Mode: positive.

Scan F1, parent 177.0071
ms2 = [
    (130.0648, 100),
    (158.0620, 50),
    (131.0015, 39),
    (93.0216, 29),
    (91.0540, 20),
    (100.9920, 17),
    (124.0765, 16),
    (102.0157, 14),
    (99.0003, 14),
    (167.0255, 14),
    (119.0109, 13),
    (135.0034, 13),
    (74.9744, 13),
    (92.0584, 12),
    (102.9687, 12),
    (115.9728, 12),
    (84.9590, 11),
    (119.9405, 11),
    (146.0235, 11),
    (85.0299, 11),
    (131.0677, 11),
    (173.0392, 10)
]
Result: Precursor loses CH2O2 to 131.0015. Small ions: 85.0299 C4H5O2+. Eluted at 78 s.

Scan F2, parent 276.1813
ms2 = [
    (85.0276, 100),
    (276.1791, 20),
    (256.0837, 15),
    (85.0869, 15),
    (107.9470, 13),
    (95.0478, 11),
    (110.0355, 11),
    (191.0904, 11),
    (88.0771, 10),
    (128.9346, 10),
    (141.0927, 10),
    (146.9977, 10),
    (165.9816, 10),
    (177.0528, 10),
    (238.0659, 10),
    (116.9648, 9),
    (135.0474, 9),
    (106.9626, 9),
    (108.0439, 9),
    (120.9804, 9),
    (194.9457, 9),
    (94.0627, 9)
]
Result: C13H26NO5+; most likely C13H25NO5 as [M+H]+. No structure assigned. This scan alone may not settle the call. Eluted at 95 s.
Assigned peaks: 85.0276 C4H5O2+; 88.0771 C4H10NO+; 95.0478 C6H7O+; 108.0439 C6H6NO+; 141.0927 C8H13O2+; 191.0904 C8H15O5+ loss of C5H11N; 276.1791 C13H26NO5+ (precursor)

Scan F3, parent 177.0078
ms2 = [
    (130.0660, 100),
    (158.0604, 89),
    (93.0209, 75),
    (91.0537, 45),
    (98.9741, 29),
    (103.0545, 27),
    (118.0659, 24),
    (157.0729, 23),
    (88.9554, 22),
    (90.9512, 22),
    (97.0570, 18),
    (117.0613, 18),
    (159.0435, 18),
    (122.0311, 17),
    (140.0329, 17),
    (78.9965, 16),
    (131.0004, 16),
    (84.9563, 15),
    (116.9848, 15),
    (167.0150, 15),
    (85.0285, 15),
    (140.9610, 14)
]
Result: Unknown. Eluted at 75 s.

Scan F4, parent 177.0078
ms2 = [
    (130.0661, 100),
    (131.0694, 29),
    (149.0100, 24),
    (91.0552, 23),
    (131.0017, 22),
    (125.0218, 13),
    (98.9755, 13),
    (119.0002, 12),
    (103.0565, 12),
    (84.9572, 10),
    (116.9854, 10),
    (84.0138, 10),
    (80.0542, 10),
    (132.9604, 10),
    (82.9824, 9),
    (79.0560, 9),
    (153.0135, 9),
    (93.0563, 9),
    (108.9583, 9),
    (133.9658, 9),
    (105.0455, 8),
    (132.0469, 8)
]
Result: Precursor loses CH2O2 to 131.0017. Eluted at 77 s.

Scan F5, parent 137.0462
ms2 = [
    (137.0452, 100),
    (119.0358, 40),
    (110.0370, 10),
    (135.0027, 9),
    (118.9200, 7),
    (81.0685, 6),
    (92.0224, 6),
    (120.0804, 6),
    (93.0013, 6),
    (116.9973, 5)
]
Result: C5H5N4O+; most likely C5H4N4O as [M+H]+. No structure assigned. Eluted at 76 s.

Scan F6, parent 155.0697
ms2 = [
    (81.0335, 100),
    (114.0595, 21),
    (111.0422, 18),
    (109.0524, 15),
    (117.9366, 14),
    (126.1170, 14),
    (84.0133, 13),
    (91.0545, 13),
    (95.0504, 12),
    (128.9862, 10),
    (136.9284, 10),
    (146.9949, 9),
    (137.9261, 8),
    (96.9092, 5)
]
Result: C8H11O3+; most likely C8H10O3 as [M+H]+. No structure assigned. Eluted at 91 s.
Assigned peaks: 81.0335 C5H5O+ loss of C3H6O2; 91.0545 C7H7+ loss of CH2O2 + H2O; 95.0504 C6H7O+ loss of C2H4O2
Candidates for C8H10O3 [M+H]+, with the chance of each: 0.38 Furfuryl propionate, CCC(=O)OCc1ccco1; 0.08 methyl 3-(furan-3-yl)propanoate, COC(=O)CCc1ccoc1; 0.54 other

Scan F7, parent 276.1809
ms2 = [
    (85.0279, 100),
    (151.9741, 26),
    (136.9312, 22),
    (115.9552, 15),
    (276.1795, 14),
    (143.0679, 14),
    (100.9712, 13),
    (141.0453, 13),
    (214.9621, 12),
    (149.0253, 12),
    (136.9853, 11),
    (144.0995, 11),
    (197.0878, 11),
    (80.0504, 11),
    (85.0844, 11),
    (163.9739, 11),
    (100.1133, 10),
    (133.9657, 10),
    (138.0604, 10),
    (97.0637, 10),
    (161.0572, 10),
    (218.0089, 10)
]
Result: Best ion formula, uncertain: C13H26NO5+. This scan alone may not settle the call. Much of the strong signal is not assigned to this ion. Eluted at 82 s.

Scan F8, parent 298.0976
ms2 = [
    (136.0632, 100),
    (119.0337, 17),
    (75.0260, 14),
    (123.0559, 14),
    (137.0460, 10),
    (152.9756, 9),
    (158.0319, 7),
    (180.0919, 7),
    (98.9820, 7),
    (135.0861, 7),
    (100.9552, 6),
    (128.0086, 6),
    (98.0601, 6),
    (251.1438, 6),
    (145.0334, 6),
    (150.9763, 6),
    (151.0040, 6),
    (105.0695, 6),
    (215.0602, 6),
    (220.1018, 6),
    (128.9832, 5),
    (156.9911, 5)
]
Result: Tentatively 5'-methylthioadenosine, CSCC1OC(n2cnc3c(N)ncnc32)C(O)C1O (C11H15N5O3S, [M+H]+). Eluted at 128 s.
Assigned peaks: 75.0260 C3H7S+; 98.0601 C5H8NO+; 105.0695 C8H9+; 119.0337 C5H3N4+; 123.0559 C6H7N2O+; 128.0086 C3H2N3O3+; 137.0460 C5H5N4O+; 145.0334 C6H9O2S+; 215.0602 C7H11N4O2S+ loss of C4H5NO
Candidates for C11H15N5O3S [M+H]+, with the chance of each: 0.61 5'-methylthioadenosine, CSCC1OC(n2cnc3c(N)ncnc32)C(O)C1O; 0.03 CC1(n2cnc3c(N)ncnc32)OC(CO)C(O)C1S; 0.03 CSC1C(O)C(CO)OC1n1cnc2c(N)ncnc21; 0.33 other

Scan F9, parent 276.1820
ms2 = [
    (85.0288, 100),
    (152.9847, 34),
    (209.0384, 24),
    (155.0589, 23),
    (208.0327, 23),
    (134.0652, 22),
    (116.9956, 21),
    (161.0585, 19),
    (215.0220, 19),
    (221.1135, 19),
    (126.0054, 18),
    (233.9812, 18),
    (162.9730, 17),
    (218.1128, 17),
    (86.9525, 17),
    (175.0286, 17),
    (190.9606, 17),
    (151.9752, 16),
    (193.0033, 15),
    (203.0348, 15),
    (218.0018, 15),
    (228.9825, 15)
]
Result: Best ion formula, uncertain: C13H26NO5+. This scan alone may not settle the call. Much of the strong signal is not assigned to this ion. Eluted at 129 s.

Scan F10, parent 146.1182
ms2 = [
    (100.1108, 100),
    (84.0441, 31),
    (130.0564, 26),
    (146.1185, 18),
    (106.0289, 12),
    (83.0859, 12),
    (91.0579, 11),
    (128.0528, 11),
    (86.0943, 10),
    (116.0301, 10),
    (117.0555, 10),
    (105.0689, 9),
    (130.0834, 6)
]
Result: Composition C7H16NO2+; not identified further. Likely class: Carboxylic acids and derivatives. This scan alone may not settle the call. Eluted at 75 s.
Assigned peaks: 83.0859 C6H11+ loss of CH5NO2; 84.0441 C4H6NO+ loss of C3H10O; 100.1108 C6H14N+ loss of CH2O2; 146.1185 C7H16NO2+ (precursor)

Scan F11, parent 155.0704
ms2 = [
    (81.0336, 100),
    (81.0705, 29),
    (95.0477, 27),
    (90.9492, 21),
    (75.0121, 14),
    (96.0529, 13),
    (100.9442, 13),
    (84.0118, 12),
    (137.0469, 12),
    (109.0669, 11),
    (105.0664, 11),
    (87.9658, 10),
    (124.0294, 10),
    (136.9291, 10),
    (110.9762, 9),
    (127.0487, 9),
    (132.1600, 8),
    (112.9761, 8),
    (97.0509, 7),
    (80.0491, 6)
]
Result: C8H11O3+; most likely C8H10O3 as [M+H]+. No structure assigned. Eluted at 96 s.
Assigned peaks: 81.0336 C5H5O+ loss of C3H6O2; 81.0705 C6H9+ loss of C2H2O3; 95.0477 C6H7O+ loss of C2H4O2

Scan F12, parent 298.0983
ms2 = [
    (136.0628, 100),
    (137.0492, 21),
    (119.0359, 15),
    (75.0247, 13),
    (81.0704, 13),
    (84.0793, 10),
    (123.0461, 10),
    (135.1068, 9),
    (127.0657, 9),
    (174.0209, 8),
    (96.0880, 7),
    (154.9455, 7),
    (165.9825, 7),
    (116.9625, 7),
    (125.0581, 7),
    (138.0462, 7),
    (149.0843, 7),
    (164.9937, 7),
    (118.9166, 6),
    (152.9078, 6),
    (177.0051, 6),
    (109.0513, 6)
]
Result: Tentatively 5'-methylthioadenosine, CSCC1OC(n2cnc3c(N)ncnc32)C(O)C1O (C11H15N5O3S, [M+H]+). Likely class: 5'-deoxyribonucleosides. Eluted at 127 s.
Assigned peaks: 81.0704 C6H9+; 84.0793 C5H10N+; 109.0513 C4H5N4+; 119.0359 C5H3N4+; 136.0628 C5H6N5+
Candidates for C11H15N5O3S [M+H]+, with the chance of each: 0.57 5'-methylthioadenosine, CSCC1OC(n2cnc3c(N)ncnc32)C(O)C1O; 0.06 CSC1C(O)C(CO)OC1n1cnc2c(N)ncnc21; 0.37 other

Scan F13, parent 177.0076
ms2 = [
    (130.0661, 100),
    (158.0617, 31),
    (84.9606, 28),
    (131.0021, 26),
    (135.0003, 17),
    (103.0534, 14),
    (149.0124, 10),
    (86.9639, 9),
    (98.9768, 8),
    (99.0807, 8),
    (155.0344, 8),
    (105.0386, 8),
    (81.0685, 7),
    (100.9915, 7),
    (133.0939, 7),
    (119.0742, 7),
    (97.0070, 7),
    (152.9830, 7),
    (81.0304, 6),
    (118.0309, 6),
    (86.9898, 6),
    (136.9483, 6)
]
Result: Precursor loses CH2O2 to 131.0021. Eluted at 110 s.

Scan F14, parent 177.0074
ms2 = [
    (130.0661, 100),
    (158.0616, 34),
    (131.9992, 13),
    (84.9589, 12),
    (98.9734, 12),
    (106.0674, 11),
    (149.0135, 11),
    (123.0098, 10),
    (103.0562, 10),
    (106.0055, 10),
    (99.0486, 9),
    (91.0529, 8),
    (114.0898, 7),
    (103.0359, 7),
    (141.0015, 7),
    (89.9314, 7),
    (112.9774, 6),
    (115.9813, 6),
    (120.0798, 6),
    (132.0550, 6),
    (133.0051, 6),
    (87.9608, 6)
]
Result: Precursor loses CO to 149.0135. Eluted at 112 s.

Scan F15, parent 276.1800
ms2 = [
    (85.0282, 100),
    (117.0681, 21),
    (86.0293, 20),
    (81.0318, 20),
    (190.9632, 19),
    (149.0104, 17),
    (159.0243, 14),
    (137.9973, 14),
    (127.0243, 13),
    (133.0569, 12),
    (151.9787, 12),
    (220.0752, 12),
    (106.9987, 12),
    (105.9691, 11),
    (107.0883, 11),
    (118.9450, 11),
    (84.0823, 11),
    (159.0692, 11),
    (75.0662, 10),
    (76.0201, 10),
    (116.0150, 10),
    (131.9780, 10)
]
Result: Best ion formula, uncertain: C13H26NO5+. This scan alone may not settle the call. Much of the strong signal is not assigned to this ion. Eluted at 83 s.

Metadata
Sample origin: Mus musculus
Mass spectrometer: maXis
This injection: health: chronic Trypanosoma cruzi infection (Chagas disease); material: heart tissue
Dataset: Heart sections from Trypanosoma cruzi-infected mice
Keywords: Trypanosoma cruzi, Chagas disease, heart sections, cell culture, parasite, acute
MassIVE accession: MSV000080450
